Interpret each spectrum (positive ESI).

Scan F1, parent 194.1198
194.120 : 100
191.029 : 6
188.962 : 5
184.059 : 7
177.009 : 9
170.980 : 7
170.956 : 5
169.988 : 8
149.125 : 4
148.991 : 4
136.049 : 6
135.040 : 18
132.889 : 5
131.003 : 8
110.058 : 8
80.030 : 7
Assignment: The ion is C11H16NO2+. A better scan would help confirm this. Eluted at 364 s.

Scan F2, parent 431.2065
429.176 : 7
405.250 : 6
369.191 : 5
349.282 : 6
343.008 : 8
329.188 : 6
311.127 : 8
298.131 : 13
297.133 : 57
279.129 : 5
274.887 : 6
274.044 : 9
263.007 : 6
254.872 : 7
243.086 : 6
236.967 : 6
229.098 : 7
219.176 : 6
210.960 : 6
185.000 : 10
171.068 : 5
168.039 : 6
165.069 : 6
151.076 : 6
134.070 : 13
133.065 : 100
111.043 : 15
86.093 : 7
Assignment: Best ion formula, uncertain: C24H31O7+. A better scan would help confirm this. (p = 0.81). Eluted at 364 s.
Annotated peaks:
  111.043 C6H7O2+
  133.065 C9H9O+
  151.076 C9H11O2+
  165.069 C13H9+
  219.176 C15H23O+
  243.086 C11H15O6+
  297.133 C15H21O6+
  311.127 C19H19O4+

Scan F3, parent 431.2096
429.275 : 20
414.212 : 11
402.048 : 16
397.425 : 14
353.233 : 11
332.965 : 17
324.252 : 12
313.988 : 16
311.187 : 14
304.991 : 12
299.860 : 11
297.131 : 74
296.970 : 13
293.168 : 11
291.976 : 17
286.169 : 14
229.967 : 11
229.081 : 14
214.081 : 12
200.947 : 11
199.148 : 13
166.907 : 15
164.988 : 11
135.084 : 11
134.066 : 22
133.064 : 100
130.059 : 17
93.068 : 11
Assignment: Best ion formula, uncertain: C24H31O7+. A better scan would help confirm this. Much of the strong signal is not assigned to this ion. Eluted at 365 s.

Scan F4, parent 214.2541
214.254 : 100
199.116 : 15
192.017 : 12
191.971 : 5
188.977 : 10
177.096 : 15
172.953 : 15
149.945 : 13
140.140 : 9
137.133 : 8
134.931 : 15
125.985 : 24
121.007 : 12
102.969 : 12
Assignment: The ion is C14H32N+. A better scan would help confirm this. Much of the strong signal is not assigned to this ion. Eluted at 366 s.

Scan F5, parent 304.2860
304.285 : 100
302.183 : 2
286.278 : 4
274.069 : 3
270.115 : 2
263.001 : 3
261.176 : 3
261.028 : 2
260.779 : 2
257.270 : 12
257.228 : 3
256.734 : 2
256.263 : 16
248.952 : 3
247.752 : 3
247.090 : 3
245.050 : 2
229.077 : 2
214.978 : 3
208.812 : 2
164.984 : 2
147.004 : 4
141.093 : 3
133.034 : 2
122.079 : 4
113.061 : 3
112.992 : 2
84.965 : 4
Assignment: Best ion formula, uncertain: C17H38NO3+. A better scan would help confirm this. Eluted at 371 s.

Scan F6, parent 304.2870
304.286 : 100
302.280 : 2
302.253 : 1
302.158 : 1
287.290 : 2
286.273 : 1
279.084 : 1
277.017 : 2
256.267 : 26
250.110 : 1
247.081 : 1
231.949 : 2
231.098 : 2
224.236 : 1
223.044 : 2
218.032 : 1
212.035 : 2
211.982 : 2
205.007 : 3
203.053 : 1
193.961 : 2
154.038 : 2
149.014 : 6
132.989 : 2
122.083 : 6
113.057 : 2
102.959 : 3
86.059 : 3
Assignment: Best ion formula, uncertain: C17H38NO3+. A better scan would help confirm this. Eluted at 373 s.

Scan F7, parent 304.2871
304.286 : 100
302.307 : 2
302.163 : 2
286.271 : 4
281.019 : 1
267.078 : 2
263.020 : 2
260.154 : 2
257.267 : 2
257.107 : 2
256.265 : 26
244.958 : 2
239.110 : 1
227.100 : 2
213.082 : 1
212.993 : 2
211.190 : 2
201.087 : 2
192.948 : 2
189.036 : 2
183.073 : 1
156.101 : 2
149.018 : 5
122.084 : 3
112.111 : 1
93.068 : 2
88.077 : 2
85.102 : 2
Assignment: Best ion formula, uncertain: C17H38NO3+. A better scan would help confirm this. (p = 0.78). Eluted at 374 s.
Annotated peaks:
  85.102 C6H13+
  88.077 C4H10NO+
  93.068 C7H9+
  112.111 C7H14N+
  256.265 C16H34NO+ loss of CH4O2
  286.271 C17H36NO2+ loss of H2O
  304.286 precursor

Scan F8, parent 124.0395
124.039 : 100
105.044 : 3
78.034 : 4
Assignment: C6H6NO2+; most likely C6H5NO2 as [M+H]+. No structure assigned. A better scan would help confirm this. (p = 0.91). Eluted at 376 s.
Candidates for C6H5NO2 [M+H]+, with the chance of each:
  0.29 Picolinic acid, O=C(O)c1ccccn1
  0.03 3-azabicyclo[3.2.0]hept-5-ene-2,7-dione, O=C1C=C2CNC(=O)C12
  0.68 not listed
Annotated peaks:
  78.034 C5H4N+ loss of CH2O2
  124.039 precursor

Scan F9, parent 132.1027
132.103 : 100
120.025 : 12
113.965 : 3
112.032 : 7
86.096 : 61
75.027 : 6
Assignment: C6H14NO2+; most likely C6H13NO2 as [M+H]+. No structure assigned. Class: Carboxylic acids and derivatives. (p = 0.89). Eluted at 378 s.
Candidates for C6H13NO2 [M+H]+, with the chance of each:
  0.26 Isoleucine, CCC(C)C(N)C(=O)O
  0.05 Leucine, CC(C)CC(N)C(=O)O
  0.69 not listed
Annotated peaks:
  86.096 C5H12N+ loss of CH2O2
  132.103 precursor

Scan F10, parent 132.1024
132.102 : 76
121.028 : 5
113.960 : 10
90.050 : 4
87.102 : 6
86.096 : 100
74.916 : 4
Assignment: [M+H]+ of C6H13NO2; a weak lead is Leucine, CC(C)CC(N)C(=O)O or something close to it. (p = 0.63). Eluted at 380 s.
Candidates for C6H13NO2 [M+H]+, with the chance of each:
  0.63 Leucine, CC(C)CC(N)C(=O)O
  0.06 Isoleucine, CCC(C)C(N)C(=O)O
  0.31 not listed
Annotated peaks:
  86.096 C5H12N+ loss of CH2O2
  132.102 precursor

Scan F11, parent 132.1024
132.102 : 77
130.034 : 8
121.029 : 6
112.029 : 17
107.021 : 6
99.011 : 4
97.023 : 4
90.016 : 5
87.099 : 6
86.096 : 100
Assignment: [M+H]+ of C6H13NO2; a weak lead is Leucine, CC(C)CC(N)C(=O)O or something close to it. A better scan would help confirm this. (p = 0.60). Eluted at 382 s.
Candidates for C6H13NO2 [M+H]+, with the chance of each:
  0.60 Leucine, CC(C)CC(N)C(=O)O
  0.05 Isoleucine, CCC(C)C(N)C(=O)O
  0.35 not listed
Annotated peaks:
  86.096 C5H12N+ loss of CH2O2
  132.102 precursor

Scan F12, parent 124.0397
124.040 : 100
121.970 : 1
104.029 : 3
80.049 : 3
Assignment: Best ion formula, uncertain: C6H6NO2+. Eluted at 387 s.

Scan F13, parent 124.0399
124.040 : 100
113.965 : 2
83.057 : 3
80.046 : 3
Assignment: The ion is C6H6NO2+. A better scan would help confirm this. Eluted at 388 s.

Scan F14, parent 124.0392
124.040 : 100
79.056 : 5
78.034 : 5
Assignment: [M+H]+ of C6H5NO2; best candidate, uncertain: nicotinic acid, O=C(O)c1cccnc1. A better scan would help confirm this. (p = 0.51). Eluted at 389 s.
Candidates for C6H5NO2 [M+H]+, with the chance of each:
  0.51 nicotinic acid, O=C(O)c1cccnc1
  0.09 Isonicotinic acid, O=C(O)c1ccncc1
  0.40 not listed
Annotated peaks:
  78.034 C5H4N+ loss of CH2O2
  124.040 precursor

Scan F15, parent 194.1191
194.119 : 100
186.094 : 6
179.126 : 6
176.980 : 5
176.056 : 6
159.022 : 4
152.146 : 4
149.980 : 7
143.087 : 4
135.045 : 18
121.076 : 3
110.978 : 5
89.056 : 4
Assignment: The ion is C11H16NO2+. A better scan would help confirm this. Eluted at 397 s.

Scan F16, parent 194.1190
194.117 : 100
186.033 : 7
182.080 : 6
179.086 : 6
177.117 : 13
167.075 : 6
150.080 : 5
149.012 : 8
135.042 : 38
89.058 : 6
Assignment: C11H16NO2+; most likely C11H15NO2 as [M+H]+. No structure assigned. A better scan would help confirm this. (p = 0.82). Eluted at 398 s.
Candidates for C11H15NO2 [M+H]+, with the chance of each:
  0.11 1,3-Benzodioxolylbutanamine, CCC(N)Cc1ccc2c(c1)OCO2
  0.03 4-(hydroxymethyl)-N-propylbenzamide, CCCNC(=O)c1ccc(CO)cc1
  0.86 not listed
Annotated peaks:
  135.042 C8H7O2+ loss of C3H9N
  194.117 precursor

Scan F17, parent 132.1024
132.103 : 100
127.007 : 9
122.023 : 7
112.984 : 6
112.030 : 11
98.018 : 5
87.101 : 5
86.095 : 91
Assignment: [M+H]+ of C6H13NO2; a weak lead is Leucine, CC(C)CC(N)C(=O)O or something close to it. Class: Carboxylic acids and derivatives. A better scan would help confirm this. (p = 0.54). Eluted at 403 s.
Candidates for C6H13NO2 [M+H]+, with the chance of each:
  0.54 Leucine, CC(C)CC(N)C(=O)O
  0.06 Isoleucine, CCC(C)C(N)C(=O)O
  0.40 not listed
Annotated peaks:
  86.095 C5H12N+ loss of CH2O2
  132.103 precursor

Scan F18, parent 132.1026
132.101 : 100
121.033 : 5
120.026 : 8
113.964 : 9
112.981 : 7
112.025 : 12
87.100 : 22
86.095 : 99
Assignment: C6H14NO2+; most likely C6H13NO2 as [M+H]+. No structure assigned. A better scan would help confirm this. (p = 0.92). Eluted at 405 s.
Candidates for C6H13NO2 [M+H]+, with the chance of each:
  0.41 Leucine, CC(C)CC(N)C(=O)O
  0.08 Isoleucine, CCC(C)C(N)C(=O)O
  0.51 not listed
Annotated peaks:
  86.095 C5H12N+ loss of CH2O2
  132.101 precursor

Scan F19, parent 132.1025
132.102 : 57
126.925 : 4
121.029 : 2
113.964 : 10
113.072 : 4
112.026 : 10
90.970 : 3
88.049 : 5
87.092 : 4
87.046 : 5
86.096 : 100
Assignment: C6H14NO2+; most likely C6H13NO2 as [M+H]+. No structure assigned. A better scan would help confirm this. (p = 0.84). Eluted at 407 s.
Candidates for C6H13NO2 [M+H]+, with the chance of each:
  0.07 butylaminomethyl formate, CCCCNCOC=O
  0.03 Isoleucine, CCC(C)C(N)C(=O)O
  0.90 not listed
Annotated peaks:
  86.096 C5H12N+ loss of CH2O2
  87.046 C4H7O2+ loss of C2H7N
  132.102 precursor

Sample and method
Acquired on: maXis
This injection: method: reverse phase C18, ESI positive, maXis Impact HD; run type: blank
Dataset: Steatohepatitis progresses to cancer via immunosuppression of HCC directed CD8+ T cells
